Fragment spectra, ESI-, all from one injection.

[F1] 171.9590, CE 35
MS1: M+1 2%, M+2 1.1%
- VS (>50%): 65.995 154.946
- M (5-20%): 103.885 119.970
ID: Reads as inorganic or metal-containing ion. tR 25.2 min.

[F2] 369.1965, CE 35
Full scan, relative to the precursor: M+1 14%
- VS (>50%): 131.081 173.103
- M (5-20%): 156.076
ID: Unknown. tR 13.6 min.

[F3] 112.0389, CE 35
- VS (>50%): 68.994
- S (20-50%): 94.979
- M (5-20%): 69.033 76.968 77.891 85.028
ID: Not annotated. The spectrum may be mixed. tR 12.0 min.

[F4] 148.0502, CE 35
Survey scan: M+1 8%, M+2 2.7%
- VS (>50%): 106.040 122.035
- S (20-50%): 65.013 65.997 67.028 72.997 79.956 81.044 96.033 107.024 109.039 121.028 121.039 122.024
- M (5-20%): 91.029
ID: Neutral losses: HCN to 121.039, C2H2O to 106.040. tR 17.8 min.

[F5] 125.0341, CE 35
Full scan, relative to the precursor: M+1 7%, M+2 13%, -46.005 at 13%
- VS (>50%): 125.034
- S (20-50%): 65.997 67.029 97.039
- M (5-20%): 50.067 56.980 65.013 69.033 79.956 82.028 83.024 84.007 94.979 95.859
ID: Neutral losses: CO to 97.039, C2H2O to 83.024, HNCO to 82.028, C2H4O2 to 65.013. tR 18.6 min.

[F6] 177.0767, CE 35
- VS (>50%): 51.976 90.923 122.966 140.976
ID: Best ion formula, uncertain: C7H13O5-. Much of the strong signal is not assigned to this ion. The spectrum may be mixed. tR 14.4 min.

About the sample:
Organism: Mus musculus
Instrument: Thermo Q Exactive Orbitrap
Method: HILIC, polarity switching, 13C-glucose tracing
Material: placenta
Genotype: Akita (diabetic dam)
Run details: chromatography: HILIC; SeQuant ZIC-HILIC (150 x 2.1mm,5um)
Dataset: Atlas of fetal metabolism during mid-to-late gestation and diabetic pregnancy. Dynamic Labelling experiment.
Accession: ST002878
